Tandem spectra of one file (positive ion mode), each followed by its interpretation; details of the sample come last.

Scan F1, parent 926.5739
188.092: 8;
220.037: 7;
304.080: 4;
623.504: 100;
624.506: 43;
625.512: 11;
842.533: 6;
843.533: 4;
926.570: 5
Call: [M+H]+ of C49H84NO13P; a weak lead is CCC=CCC=CCC=CCC=CCC=CCC=CCCC(=O)OC(COC(=O)CCCCCCCCCCCCCCC)COP(=O)(O)OCCNCC1(O)OCC(O)C(O)C1O or something close to it. Retention 624 s.
Ranked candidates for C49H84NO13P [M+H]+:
CCC=CCC=CCC=CCC=CCC=CCC=CCCC(=O)OC(COC(=O)CCCCCCCCCCCCCCC)COP(=O)(O)OCCNCC1(O)OCC(O)C(O)C1O: 0.57
other: 0.43
Peaks:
m/z 188.092 C8H14NO4+
m/z 220.037 C7H11NO5P+
m/z 842.533 C48H77NO9P+
m/z 926.570 C49H85NO13P+ (precursor)

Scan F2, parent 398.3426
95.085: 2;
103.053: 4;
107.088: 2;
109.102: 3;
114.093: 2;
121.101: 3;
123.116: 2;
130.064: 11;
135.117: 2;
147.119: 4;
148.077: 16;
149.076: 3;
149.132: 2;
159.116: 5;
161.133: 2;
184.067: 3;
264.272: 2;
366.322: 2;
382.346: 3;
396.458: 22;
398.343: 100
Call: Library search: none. No confident formula. Small ions: 161.133 C12H17+, 159.116 C12H15+, 135.117 C10H15+. Retention 607 s.

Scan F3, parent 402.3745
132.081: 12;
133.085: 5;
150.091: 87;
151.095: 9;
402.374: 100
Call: Ion C27H48NO+, likely [M+H]+ of C27H47NO; structure open. Retention 630 s.
Ranked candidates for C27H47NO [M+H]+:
N-octadecyl-3-phenylpropanamide, CCCCCCCCCCCCCCCCCCNC(=O)CCc1ccccc1: 0.18
CCCCCCCCCCCCCCCCCCNC(=O)c1ccc(CC)cc1 (in silico): 0.11
other: 0.71
Peaks:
m/z 132.081 C9H10N+
m/z 150.091 C9H12NO+
m/z 402.374 C27H48NO+ (precursor)

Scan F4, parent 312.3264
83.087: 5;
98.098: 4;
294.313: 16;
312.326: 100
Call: Ion formula probably C20H42NO+. Retention 620 s.

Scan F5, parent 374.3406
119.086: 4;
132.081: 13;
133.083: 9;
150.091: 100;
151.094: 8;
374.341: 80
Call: Ion formula probably C25H44NO+. Retention 596 s.
Peaks:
m/z 132.081 C9H10N+
m/z 150.091 C9H12NO+
m/z 374.341 C25H44NO+ (precursor)

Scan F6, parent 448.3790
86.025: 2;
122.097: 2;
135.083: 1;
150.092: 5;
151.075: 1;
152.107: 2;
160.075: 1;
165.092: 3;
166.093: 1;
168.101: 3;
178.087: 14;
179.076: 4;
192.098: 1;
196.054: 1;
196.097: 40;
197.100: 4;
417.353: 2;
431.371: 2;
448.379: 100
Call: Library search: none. No confident formula. Small ions: 165.092 C10H13O2+, 152.107 C9H14NO+, 150.092 C9H12NO+. Retention 633 s.

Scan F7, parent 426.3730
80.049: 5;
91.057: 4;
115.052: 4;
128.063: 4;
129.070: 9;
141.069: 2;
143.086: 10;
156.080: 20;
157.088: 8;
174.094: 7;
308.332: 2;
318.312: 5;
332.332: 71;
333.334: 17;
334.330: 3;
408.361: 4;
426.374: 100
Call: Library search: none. Ranked ion formulas (unconfirmed): C29H48NO+, score 0.90. If right, neutral C29H47NO, [M+H]+. If C29H48NO+: fragment formulas: 332.332 C23H42N+, 156.080 C11H10N+, 143.086 C11H11+, 129.070 C10H9+, 80.049 C5H6N+. Retention 625 s.

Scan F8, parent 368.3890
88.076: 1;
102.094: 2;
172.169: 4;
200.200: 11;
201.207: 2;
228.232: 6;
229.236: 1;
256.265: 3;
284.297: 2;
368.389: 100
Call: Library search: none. Ranked ion formulas (unconfirmed): C24H50NO+, score 0.82. If right, neutral C24H49NO, [M+H]+. If C24H50NO+: peaks explained: 228.232 C14H30NO+, 200.200 C12H26NO+, 172.169 C10H22NO+, 88.076 C4H10NO+. Retention 617 s.

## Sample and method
Source given for the study: food metagenome
Instrument: maXis
Preparation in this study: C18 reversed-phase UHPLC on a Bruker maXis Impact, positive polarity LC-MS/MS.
Setting: food
Material: eggs benedict, egg yolk
Method: maXis Impact C18 RP-UHPLC positive mode
Project: GFOP CMI workshop test data
